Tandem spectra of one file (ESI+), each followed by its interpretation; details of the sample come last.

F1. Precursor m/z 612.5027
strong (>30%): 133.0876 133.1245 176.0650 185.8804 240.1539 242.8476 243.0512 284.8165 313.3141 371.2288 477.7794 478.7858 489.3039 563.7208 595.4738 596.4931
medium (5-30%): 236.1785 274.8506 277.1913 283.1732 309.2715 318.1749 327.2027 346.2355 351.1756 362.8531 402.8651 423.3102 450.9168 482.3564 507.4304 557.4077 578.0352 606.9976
Ion formula probably C32H70NO9+. A better scan would help confirm this. Some main peaks are unassigned, so the spectrum may be mixed. It comes off at 475 s.

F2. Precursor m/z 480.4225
strong (>30%): 239.1507 [C10H23O6+] 463.3966 [C26H55O6+ loss of NH3]
medium (5-30%): 133.0855 177.1066 383.7650 464.4098 480.4173
weak (<5%): 131.0741 178.1471 183.2152 195.1295 239.1178 240.1550 280.2609 304.8566 352.9768 360.8402 418.7955 444.2321 461.3506 462.3863 463.4986 464.4716
Likely formula C26H54O6 ([M+NH4]+, ion C26H58NO6+). A better scan would help confirm this. It comes off at 476 s.
Ranked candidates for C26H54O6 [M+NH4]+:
  33% 2-[2-[2-[2-(2-hexadecoxyethoxy)ethoxy]ethoxy]ethoxy]ethanol, CCCCCCCCCCCCCCCCOCCOCCOCCOCCOCCO
  67% none of these

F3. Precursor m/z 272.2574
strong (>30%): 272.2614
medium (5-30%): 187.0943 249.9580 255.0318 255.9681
Ion formula probably C16H34NO2+. It comes off at 487 s.

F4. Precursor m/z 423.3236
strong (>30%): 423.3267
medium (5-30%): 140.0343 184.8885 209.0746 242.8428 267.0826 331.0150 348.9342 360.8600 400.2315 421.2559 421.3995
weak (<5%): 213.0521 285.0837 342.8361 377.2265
Ion formula probably C27H44NaO2+. Another ion of the same compound would help confirm this. It comes off at 489 s.

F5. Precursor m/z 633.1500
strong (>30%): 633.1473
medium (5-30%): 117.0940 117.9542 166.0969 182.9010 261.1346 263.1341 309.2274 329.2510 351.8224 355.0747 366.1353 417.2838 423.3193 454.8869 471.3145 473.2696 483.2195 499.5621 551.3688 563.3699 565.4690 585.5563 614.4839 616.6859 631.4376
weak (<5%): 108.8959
Ion formula probably C27H30NaO16+. A better scan would help confirm this. Some main peaks are unassigned, so the spectrum may be mixed. It comes off at 492 s.

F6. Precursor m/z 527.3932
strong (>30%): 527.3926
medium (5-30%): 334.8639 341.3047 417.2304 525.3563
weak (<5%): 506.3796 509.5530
Ion formula C28H56NaO7+; adduct and structure open. Another ion of the same compound would help confirm this. It comes off at 493 s.

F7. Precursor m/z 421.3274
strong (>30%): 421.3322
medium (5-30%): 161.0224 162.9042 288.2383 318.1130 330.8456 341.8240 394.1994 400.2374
Ion formula probably C24H46NaO4+. Another ion of the same compound would help confirm this. It comes off at 499 s.

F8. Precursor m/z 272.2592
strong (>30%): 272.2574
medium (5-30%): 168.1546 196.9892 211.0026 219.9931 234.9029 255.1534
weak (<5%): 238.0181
Ion formula probably C16H34NO2+. It comes off at 502 s.

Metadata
Organism or sample type: Homo sapiens
Acquired on: maXis
Material: facial skin swab
Clinical group: healthy
Method: C18 reverse phase, ESI positive, maXis
Extract: ethanol-water 1:1
Dataset: Shiseido skin samples
Tags: skin, beauty products
